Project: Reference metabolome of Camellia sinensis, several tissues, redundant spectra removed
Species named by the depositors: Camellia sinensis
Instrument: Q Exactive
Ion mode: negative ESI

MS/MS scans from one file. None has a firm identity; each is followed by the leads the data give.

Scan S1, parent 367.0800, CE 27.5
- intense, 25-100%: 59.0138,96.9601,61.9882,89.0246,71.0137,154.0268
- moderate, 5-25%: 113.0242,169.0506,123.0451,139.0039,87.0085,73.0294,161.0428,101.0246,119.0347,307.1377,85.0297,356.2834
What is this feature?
Fragments with one fitting formula: 123.0451 C7H7O2-, 113.0242 C5H5O3-, 101.0246 C4H5O3-, 89.0246 C3H5O3-, 87.0085 C3H3O3-, 85.0297 C4H5O2-, 73.0294 C3H5O2-, 71.0137 C3H3O2-, 59.0138 C2H3O2-. Possible markers: 113.0242 (hexuronic acid or hexose fragment), 89.0246 (lactate). No confident formula. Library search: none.

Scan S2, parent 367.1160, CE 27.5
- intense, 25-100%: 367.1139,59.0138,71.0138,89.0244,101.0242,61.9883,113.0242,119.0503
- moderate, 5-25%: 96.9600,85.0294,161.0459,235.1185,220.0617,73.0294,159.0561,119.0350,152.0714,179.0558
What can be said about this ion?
Fragments with one fitting formula: 161.0459 C6H9O5-, 113.0242 C5H5O3-, 101.0242 C4H5O3-, 89.0244 C3H5O3-, 85.0294 C4H5O2-, 73.0294 C3H5O2-, 71.0138 C3H3O2-, 59.0138 C2H3O2-. Possible markers: 161.0459 (hexose fragment), 113.0242 (hexuronic acid or hexose fragment), 89.0244 (lactate). No confident formula. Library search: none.

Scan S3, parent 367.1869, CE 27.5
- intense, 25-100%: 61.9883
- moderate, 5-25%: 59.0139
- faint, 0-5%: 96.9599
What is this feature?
Tentative composition C18H27N2O6-. Confidence 0.81.
Fragment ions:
  59.0139: C2H3O2-

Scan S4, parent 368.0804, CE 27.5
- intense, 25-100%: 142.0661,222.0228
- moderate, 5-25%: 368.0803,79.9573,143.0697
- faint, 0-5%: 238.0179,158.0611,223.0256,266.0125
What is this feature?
Precursor loses C6H10O4 to 222.0228. Fragments with one fitting formula: 142.0661 C10H8N-. Tentative formulas, best first: C16H18NO7S- (score 0.43, explains 93%). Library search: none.

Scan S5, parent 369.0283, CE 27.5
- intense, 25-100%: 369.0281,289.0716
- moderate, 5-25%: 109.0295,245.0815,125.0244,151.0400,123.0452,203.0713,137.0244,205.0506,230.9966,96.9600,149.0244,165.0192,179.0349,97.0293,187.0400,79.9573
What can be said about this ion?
Tentatively Catechin 3'-sulfate, O=S(=O)(O)Oc1cc(C2Oc3cc(O)cc(O)c3CC2O)ccc1O or a related isomer (C15H14O9S, [M-H]-). Likely class: Flavonoids. Confidence 0.51.
Fragment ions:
  96.9600: HO4S-
  97.0293: C5H5O2-
  109.0295: C6H5O2-
  123.0452: C7H7O2-
  125.0244: C6H5O3-
  137.0244: C7H5O3-
  149.0244: C8H5O3-
  151.0400: C8H7O3-
  165.0192: C8H5O4-
  179.0349: C9H7O4- loss of C6H6O5S
  187.0400: C11H7O3- loss of C4H6O6S
  203.0713: C12H11O3- loss of C3H2O6S
  205.0506: C11H9O4- loss of C4H4O5S
  230.9966: C8H7O6S- loss of C7H6O3
  245.0815: C14H13O4- loss of CO5S
  289.0716: C15H13O6- loss of SO3
  369.0281: C15H13O9S- precursor

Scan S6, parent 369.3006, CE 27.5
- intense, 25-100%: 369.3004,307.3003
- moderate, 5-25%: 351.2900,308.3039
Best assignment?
Likely Docosanedioate, O=C(O)CCCCCCCCCCCCCCCCCCCCC(=O)O or a close isomer (C22H42O4, [M-H]-). Likely class: Fatty Acyls. Confidence 0.75.
Ranked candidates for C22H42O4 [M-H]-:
  0.75 Docosanedioate, O=C(O)CCCCCCCCCCCCCCCCCCCCC(=O)O
  0.25 not listed
Fragment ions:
  307.3003: C21H39O- loss of CH2O3
  351.2900: C22H39O3- loss of H2O
  369.3004: C22H41O4- precursor

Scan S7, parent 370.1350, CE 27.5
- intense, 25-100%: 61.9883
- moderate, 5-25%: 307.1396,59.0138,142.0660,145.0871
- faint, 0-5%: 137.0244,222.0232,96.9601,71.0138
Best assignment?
Tentative formulas, best first: C13H24NO11- (score 0.86, explains 85%). Assuming C13H24NO11-: assigned ions: 145.0871 C7H13O3-, 142.0660 C10H8N-, 137.0244 C7H5O3-, 59.0138 C2H3O2-. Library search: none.

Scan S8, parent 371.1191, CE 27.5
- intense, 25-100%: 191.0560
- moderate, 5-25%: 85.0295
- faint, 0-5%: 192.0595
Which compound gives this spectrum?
Precursor loses C6H12O6 to 191.0560. Fragments with one fitting formula: 85.0295 C4H5O2-. No confident formula. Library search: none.

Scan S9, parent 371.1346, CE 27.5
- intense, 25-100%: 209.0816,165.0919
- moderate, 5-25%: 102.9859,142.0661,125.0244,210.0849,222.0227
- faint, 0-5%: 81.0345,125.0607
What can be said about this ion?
Tentatively 1-[(3-methylbutanoyl)phloroglucinyl]-glucopyranoside, CC(C)CC(=O)c1c(O)cc(O)cc1OC1OC(CO)C(O)C(O)C1O or a related isomer (C17H24O9, [M-H]-). Likely class: Organooxygen compounds. Confidence 0.51.
Ranked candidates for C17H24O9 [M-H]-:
  0.06 1-[(pentanoyl)-phloroglucinyl]-glucopyranoside, CCCCC(=O)c1c(O)cc(O)cc1OC1OC(CO)C(O)C(O)C1O
  0.04 1-[(3-methylbutanoyl)phloroglucinyl]-glucopyranoside, CC(C)CC(=O)c1c(O)cc(O)cc1OC1OC(CO)C(O)C(O)C1O
  0.90 not listed
Fragment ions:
  81.0345: C5H5O-
  125.0244: C6H5O3-
  165.0919: C10H13O2-
  209.0816: C11H13O4- loss of C6H10O5

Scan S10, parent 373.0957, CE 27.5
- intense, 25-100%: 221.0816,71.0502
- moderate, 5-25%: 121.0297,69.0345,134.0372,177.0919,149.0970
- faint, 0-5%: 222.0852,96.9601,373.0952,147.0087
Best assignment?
Tentative formulas, best first: C16H21O8S- (score 0.56, explains 92%). The first would be C16H22O8S as [M-H]-. Assuming C16H21O8S-: fragment formulas: 221.0816 C12H13O4-, 177.0919 C11H13O2-, 149.0970 C10H13O-, 121.0297 C7H5O2-, 96.9601 HO4S-, 71.0502 C4H7O-, 69.0345 C4H5O-. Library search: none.

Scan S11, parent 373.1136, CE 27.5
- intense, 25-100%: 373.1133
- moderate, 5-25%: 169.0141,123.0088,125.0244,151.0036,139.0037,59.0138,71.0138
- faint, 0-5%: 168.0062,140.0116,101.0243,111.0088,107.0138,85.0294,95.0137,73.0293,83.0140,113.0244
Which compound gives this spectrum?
Tentatively CC(C)OC1OC(COC(=O)c2cc(O)c(O)c(O)c2)C(O)C(O)C1O or a related isomer (C16H22O10, [M-H]-). Likely class: Benzene and substituted derivatives. Confidence 0.51.
Ranked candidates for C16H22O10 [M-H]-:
  0.15 CC(C)OC1OC(COC(=O)c2cc(O)c(O)c(O)c2)C(O)C(O)C1O
  0.04 CCCOC1OC(COC(=O)c2cc(O)c(O)c(O)c2)C(O)C(O)C1O (in silico)
  0.81 not listed
Fragment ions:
  59.0138: C2H3O2-
  71.0138: C3H3O2-
  73.0293: C3H5O2-
  83.0140: C4H3O2-
  85.0294: C4H5O2-
  95.0137: C5H3O2-
  101.0243: C4H5O3-
  111.0088: C5H3O3-
  113.0244: C5H5O3-
  125.0244: C6H5O3-
  140.0116: C6H4O4-•
  168.0062: C7H4O5-•
  169.0141: C7H5O5-
  373.1133: C16H21O10- precursor

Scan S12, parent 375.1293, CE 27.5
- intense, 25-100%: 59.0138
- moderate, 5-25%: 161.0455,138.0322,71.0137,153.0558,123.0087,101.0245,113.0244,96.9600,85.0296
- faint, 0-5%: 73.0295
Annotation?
Likely vanilloloside, COc1cc(CO)ccc1OC1OC(CO)C(O)C(O)C1O or a close isomer (C14H20O8, [M+CH3COO]-). Likely class: Organooxygen compounds. Confidence 0.84.
Ranked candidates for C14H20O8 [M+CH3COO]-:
  0.84 vanilloloside, COc1cc(CO)ccc1OC1OC(CO)C(O)C(O)C1O
  0.16 not listed
Fragment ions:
  59.0138: C2H3O2-
  71.0137: C3H3O2-
  85.0296: C4H5O2-
  101.0245: C4H5O3-
  113.0244: C5H5O3-
  138.0322: C7H6O3-•
  153.0558: C8H9O3-
  161.0455: C6H9O5-

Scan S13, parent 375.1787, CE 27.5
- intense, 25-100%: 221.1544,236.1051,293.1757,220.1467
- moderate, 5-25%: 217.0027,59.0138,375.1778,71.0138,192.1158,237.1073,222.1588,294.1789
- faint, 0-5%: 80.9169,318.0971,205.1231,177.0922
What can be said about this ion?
Fragments with one fitting formula: 71.0138 C3H3O2-, 59.0138 C2H3O2-. No confident formula. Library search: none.

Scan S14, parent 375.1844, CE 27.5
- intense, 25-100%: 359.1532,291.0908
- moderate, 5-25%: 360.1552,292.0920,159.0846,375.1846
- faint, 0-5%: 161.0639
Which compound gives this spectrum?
Tentative formulas, best first: C18H31O6S- (score 0.22, explains 70%). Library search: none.

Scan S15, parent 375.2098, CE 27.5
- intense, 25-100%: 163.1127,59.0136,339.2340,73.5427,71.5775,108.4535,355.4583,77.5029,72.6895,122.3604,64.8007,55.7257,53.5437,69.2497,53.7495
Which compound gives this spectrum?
The ion is C23H32ClO2-. Some main peaks are unassigned, so the spectrum may be mixed.

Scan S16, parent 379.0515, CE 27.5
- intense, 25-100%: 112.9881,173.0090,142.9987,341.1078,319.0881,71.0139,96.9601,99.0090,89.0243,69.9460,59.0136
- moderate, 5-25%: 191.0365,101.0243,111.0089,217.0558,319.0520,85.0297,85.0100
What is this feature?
Fragments with one fitting formula: 142.9987 C5H3O5-, 111.0089 C5H3O3-, 101.0243 C4H5O3-, 99.0090 C4H3O3-, 89.0243 C3H5O3-, 85.0297 C4H5O2-, 71.0139 C3H3O2-, 59.0136 C2H3O2-. Possible markers: 89.0243 (lactate). No confident formula. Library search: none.

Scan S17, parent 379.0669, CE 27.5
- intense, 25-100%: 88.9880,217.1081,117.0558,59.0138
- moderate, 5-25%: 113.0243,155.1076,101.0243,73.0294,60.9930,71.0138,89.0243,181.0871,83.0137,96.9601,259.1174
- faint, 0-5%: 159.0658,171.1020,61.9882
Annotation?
Fragments with one fitting formula: 117.0558 C5H9O3-, 113.0243 C5H5O3-, 101.0243 C4H5O3-, 89.0243 C3H5O3-, 83.0137 C4H3O2-, 73.0294 C3H5O2-, 71.0138 C3H3O2-, 59.0138 C2H3O2-. Possible markers: 113.0243 (hexuronic acid or hexose fragment). No confident formula. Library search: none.

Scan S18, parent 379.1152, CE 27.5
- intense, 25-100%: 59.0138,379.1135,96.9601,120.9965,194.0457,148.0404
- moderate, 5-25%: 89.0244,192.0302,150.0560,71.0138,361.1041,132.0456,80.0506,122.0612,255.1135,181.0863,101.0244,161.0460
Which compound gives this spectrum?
Tentative composition C17H19N2O8-. Confidence 0.78.
Fragment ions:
  59.0138: C2H3O2-
  71.0138: C3H3O2-
  80.0506: C5H6N-
  89.0244: C3H5O3-
  101.0244: C4H5O3-
  122.0612: C7H8NO-
  132.0456: C8H6NO-
  148.0404: C8H6NO2-
  150.0560: C8H8NO2-
  161.0460: C6H9O5-
  192.0302: C9H6NO4- loss of C8H13NO4
  194.0457: C9H8NO4- loss of C8H11NO4
  255.1135: C15H15N2O2- loss of C2H4O6
  361.1041: C17H17N2O7- loss of H2O
  379.1135: C17H19N2O8- precursor

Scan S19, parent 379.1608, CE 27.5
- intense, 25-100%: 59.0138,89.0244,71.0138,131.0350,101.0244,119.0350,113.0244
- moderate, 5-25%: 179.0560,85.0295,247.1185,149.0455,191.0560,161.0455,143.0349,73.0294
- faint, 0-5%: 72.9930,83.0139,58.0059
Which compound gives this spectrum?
Tentatively 3-Methyl-3-butenyl apiosyl-(1->6)-glucoside, C=C(C)CCOC1OC(COC2OCC(O)(CO)C2O)C(O)C(O)C1O or a related isomer (C16H28O10, [M-H]-). Likely class: Fatty Acyls. Confidence 0.51.
Ranked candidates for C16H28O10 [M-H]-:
  0.10 3-Methyl-3-butenyl apiosyl-(1->6)-glucoside, C=C(C)CCOC1OC(COC2OCC(O)(CO)C2O)C(O)C(O)C1O
  0.90 not listed
Fragment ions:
  59.0138: C2H3O2-
  71.0138: C3H3O2-
  72.9930: C2HO3-
  73.0294: C3H5O2-
  83.0139: C4H3O2-
  85.0295: C4H5O2-
  89.0244: C3H5O3-
  101.0244: C4H5O3-
  113.0244: C5H5O3-
  119.0350: C4H7O4-
  131.0350: C5H7O4-
  143.0349: C6H7O4-
  149.0455: C5H9O5-
  161.0455: C6H9O5-
  179.0560: C6H11O6-
  191.0560: C7H11O6- loss of C9H16O4
  247.1185: C11H19O6- loss of C5H8O4

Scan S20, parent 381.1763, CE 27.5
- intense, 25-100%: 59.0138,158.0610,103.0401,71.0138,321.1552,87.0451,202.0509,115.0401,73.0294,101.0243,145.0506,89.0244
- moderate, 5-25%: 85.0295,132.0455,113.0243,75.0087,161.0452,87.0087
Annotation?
Tentative composition C16H29O10-. Confidence 0.83.
Fragment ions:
  59.0138: C2H3O2-
  71.0138: C3H3O2-
  73.0294: C3H5O2-
  75.0087: C2H3O3-
  85.0295: C4H5O2-
  87.0087: C3H3O3-
  87.0451: C4H7O2-
  89.0244: C3H5O3-
  101.0243: C4H5O3-
  103.0401: C4H7O3-
  113.0243: C5H5O3-
  115.0401: C5H7O3-
  145.0506: C6H9O4-
  161.0452: C6H9O5-
  321.1552: C14H25O8- loss of C2H4O2

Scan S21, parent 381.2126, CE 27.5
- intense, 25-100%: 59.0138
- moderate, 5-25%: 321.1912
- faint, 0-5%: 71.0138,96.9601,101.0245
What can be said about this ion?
Tentative composition C17H33O9-. Confidence 0.77.
Fragment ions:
  59.0138: C2H3O2-
  71.0138: C3H3O2-

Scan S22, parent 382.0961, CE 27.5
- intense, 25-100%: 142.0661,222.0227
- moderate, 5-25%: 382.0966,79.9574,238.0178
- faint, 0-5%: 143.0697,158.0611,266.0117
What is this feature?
Fragments with one fitting formula: 142.0661 C10H8N-. Tentative formulas, best first: C17H20NO7S- (score 0.47, explains 87%). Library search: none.

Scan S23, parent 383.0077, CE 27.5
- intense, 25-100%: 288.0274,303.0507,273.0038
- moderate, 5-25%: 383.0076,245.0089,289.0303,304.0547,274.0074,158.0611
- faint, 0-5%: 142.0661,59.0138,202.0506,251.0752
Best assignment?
Likely formula C15H12O10S ([M-H]-, ion C15H11O10S-). Confidence 0.81.
Fragment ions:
  288.0274: C14H8O7-•
  303.0507: C15H11O7- loss of SO3
  383.0076: C15H11O10S- precursor

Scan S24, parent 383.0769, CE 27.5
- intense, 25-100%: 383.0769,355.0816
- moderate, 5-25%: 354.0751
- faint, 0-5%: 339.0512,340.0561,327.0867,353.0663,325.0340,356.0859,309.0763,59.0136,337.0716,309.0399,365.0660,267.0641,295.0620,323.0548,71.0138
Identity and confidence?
The ion is C20H15O8-.

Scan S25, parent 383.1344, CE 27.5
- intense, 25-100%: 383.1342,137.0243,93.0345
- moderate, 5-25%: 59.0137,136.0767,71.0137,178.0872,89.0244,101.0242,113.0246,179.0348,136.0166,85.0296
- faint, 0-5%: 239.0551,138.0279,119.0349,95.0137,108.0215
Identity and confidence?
Tentatively CC(=CCO)COC1OC(COC(=O)c2ccc(O)cc2)C(O)C(O)C1O or a related isomer (C18H24O9, [M-H]-). Likely class: Fatty Acyls. Confidence 0.50.
Fragment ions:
  59.0137: C2H3O2-
  71.0137: C3H3O2-
  85.0296: C4H5O2-
  89.0244: C3H5O3-
  93.0345: C6H5O-
  101.0242: C4H5O3-
  113.0246: C5H5O3-
  137.0243: C7H5O3-
  179.0348: C9H7O4-
  383.1342: C18H23O9- precursor
